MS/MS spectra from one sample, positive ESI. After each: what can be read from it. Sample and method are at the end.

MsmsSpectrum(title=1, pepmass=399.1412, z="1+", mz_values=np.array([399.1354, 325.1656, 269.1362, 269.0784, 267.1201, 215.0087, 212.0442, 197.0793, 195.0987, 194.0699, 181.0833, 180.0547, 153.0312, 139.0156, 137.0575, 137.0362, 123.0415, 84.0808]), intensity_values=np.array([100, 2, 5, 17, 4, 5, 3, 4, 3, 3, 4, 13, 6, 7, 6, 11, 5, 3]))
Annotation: By mass alone: 84.0808 C5H10N+. Possible markers: 84.0808 (lysine or pipecolate immonium). Formula: undetermined. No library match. RT 1.3 min. Energy setting: 32.

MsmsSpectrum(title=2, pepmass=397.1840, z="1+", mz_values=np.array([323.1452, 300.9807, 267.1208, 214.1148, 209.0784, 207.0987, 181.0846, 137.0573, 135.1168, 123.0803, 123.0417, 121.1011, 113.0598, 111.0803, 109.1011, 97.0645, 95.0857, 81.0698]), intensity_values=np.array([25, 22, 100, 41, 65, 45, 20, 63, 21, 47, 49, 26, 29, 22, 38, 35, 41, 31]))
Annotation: By mass alone: 135.1168 C10H15+, 113.0598 C6H9O2+, 109.1011 C8H13+, 95.0857 C7H11+, 81.0698 C6H9+. Formula candidates: C18H30NaO8+ (score 0.10, explains 91%). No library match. The spectrum may be mixed. RT 1.2 min. Energy setting: 32.

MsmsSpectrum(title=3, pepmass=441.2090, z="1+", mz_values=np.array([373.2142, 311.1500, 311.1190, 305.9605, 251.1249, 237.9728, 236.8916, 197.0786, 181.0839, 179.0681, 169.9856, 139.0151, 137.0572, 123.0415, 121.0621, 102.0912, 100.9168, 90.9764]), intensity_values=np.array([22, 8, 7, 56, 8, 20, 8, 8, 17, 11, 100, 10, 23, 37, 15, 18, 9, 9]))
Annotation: Tentative composition C20H34NaO9+. This ion alone may not settle the call. RT 1.3 min. Energy setting: 32.

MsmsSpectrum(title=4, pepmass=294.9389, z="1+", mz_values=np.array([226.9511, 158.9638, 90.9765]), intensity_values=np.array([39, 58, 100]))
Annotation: Reads as inorganic or metal-containing ion. Confidence 0.80. RT 1.3 min. Energy setting: 32.

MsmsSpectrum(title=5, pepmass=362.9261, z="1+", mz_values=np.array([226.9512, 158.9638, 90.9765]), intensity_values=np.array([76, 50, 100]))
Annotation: Reads as inorganic or metal-containing ion. Confidence 0.80. RT 1.3 min. Energy setting: 32.

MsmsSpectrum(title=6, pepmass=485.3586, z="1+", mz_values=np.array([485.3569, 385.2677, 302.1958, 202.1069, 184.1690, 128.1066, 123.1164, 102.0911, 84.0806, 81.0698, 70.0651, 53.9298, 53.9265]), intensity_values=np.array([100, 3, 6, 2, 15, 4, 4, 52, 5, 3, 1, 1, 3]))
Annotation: Likely CC1(C)CC(OC(=O)CCC(=O)OC2CC(C)(C)N(CCO)C(C)(C)C2)CC(C)(C)N1CCO (C26H48N2O6, [M+H]+). Likely class: Piperidines. Confidence 0.71. RT 1.2 min. Energy setting: 32.
Structure candidates for C26H48N2O6 [M+H]+, most likely first: 0.71 CC1(C)CC(OC(=O)CCC(=O)OC2CC(C)(C)N(CCO)C(C)(C)C2)CC(C)(C)N1CCO; 0.04 CCON1C(C)(C)CC(OC(=O)CCC(=O)OC2CC(C)(C)N(OCC)C(C)(C)C2)CC1(C)C; 0.25 other
Annotated peaks: 81.0698 C6H9+; 84.0806 C5H10N+ tetrahydropyridinium (piperidine type); 102.0911 C5H12NO+; 128.1066 C7H14NO+; 184.1690 C11H22NO+ from *C1CC(C)(C)N(CCO)C(C)(C)C1; 302.1958 C15H28NO5+ from *OC(=O)CCC(=O)OC1CC(C)(C)N(CCO)C(C)(C)C1; 385.2677 C20H37N2O5+; 485.3569 C26H49N2O6+ precursor

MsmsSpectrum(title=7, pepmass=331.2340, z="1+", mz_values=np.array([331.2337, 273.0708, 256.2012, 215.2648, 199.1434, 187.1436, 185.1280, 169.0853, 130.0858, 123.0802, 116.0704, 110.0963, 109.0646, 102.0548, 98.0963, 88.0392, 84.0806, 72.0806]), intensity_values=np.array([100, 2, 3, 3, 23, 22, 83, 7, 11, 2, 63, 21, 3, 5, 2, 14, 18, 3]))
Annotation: Tentative composition C15H31N4O4+. This spectrum alone may not be enough to confirm it. Confidence 0.70. RT 1.3 min. Energy setting: 32.
Annotated peaks: 84.0806 C5H10N+; 88.0392 C3H6NO2+; 102.0548 C4H8NO2+; 110.0963 C7H12N+; 116.0704 C5H10NO2+; 130.0858 C6H12NO2+; 169.0853 C9H13O3+; 185.1280 C9H17N2O2+; 187.1436 C9H19N2O2+; 199.1434 C10H19N2O2+; 331.2337 C15H31N4O4+ precursor

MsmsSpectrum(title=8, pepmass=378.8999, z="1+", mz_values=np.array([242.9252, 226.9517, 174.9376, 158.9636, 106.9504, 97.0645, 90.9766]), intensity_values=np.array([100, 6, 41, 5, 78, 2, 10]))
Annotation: Reads as inorganic or metal-containing ion. Confidence 0.80. RT 1.3 min. Energy setting: 32.

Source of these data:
Species: Mus musculus
Mass spectrometer: Thermo Q Exactive HF hybrid Orbitrap
This injection: material: liver; medium: standard chow diet
Title: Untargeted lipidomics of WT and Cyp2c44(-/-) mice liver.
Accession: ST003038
